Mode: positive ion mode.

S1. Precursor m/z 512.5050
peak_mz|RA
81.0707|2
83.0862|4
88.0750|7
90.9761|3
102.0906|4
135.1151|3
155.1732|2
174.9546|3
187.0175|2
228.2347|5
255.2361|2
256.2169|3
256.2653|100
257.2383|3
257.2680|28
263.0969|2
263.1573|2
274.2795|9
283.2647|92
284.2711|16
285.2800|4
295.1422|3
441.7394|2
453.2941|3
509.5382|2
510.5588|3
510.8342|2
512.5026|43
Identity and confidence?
The ion is C32H66NO3+. A better scan would help confirm this. Observed at 6.7 min.

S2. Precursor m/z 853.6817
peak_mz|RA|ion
86.0952|11|
144.0706|14|
155.1816|14|
174.9534|18|
184.0733|100|
200.9556|33|
252.2737|12|
292.3043|21|
293.3064|12|
352.8219|11|
378.9180|40|
427.1901|11|
442.9030|10|
446.8950|14|
484.4207|12|
603.5486|13|
668.6119|17|
670.6226|63|
671.6121|56|
672.6196|11|
761.8971|12|
792.6003|16|
793.5964|13|
794.5969|76|
795.6009|43|C43H85N2NaO7P+ (loss of C4H10)
796.6259|23|
851.9435|12|
853.6762|41|precursor
Annotation?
The ion is C47H95N2NaO7P+. Class: Sphingolipids. A better scan would help confirm this. (p = 0.91). Observed at 6.6 min.

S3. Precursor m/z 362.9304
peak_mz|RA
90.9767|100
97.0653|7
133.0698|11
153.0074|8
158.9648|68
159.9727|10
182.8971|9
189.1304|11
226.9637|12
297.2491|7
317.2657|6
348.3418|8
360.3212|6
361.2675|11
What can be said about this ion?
Reads as inorganic or metal-containing ion. (p = 0.80). Observed at 6.7 min.

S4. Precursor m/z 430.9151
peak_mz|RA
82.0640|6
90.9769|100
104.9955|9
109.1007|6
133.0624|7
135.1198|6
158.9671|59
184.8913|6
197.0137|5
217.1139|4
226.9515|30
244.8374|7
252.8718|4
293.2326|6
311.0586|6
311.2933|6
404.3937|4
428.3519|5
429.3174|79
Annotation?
Reads as inorganic or metal-containing ion. (p = 0.80). Observed at 6.7 min.

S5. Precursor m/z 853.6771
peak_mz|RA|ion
86.1010|14|
90.9782|22|
184.0739|87|
226.9552|17|
244.9584|14|
283.0173|14|
292.3006|29|C20H38N+
305.2541|12|
310.3123|22|
310.8321|13|
311.0052|13|
336.9278|16|
367.3813|12|
378.9151|25|
421.8231|13|
446.9074|12|
514.8880|14|
668.5886|15|
670.6112|63|
671.6168|27|
792.5823|19|
793.5905|12|
794.6013|100|C44H86NNaO7P+ (loss of C3H9N)
795.6086|69|
796.6030|22|
850.2589|12|
850.5447|12|
853.6713|30|precursor
What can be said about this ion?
Likely the lipid SM 42:1;O3 (C47H95N2O7P, [M+Na]+). (p = 0.74). Observed at 6.6 min.

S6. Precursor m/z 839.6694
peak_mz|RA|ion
90.9790|21|
146.9888|15|
158.9700|14|
174.9506|9|
184.0754|30|C12H10NO+
185.0750|8|
186.0766|8|C8H12NO4+
200.9564|8|
226.9506|35|
268.9548|10|
282.2845|13|
362.9265|10|
472.8163|8|
631.5677|9|
652.5984|13|
653.6077|19|
654.6126|8|
655.6090|9|
656.5880|36|
657.5936|51|
658.5945|8|
659.6332|10|
777.5981|13|
778.6043|11|
780.5892|100|C45H83NO7P+ (loss of C3H9N)
781.5869|59|C44H82N2O7P+ (loss of C4H10)
782.5943|20|
839.6597|78|precursor
What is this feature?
A weak lead: PC O-40:5, C48H88NO7P, [M+NH4]+. A better scan would help confirm this. (p = 0.67). Observed at 6.5 min.

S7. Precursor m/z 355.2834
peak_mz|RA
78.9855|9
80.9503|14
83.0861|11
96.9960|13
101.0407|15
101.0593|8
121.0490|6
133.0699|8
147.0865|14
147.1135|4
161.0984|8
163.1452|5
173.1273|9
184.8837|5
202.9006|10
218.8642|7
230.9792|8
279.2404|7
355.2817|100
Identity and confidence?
Ion formula probably C21H39O4+. A better scan would help confirm this. Observed at 6.7 min.

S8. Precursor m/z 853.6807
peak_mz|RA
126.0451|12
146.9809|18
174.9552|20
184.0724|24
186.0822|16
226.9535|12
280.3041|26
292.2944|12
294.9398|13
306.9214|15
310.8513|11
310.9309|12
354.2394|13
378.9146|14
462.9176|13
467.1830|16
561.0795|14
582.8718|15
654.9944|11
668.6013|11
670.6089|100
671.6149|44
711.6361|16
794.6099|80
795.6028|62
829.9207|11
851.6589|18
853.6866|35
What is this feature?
The ion is C47H95N2NaO7P+. A better scan would help confirm this. Observed at 6.6 min.

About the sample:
MS platform: maXis
Strain: Enterococcus faecalis ERV103
Medium: fecal culture medium with bile salts
Extract: methanol
Run type: medium control
Time: 72 h anaerobic incubation
Method: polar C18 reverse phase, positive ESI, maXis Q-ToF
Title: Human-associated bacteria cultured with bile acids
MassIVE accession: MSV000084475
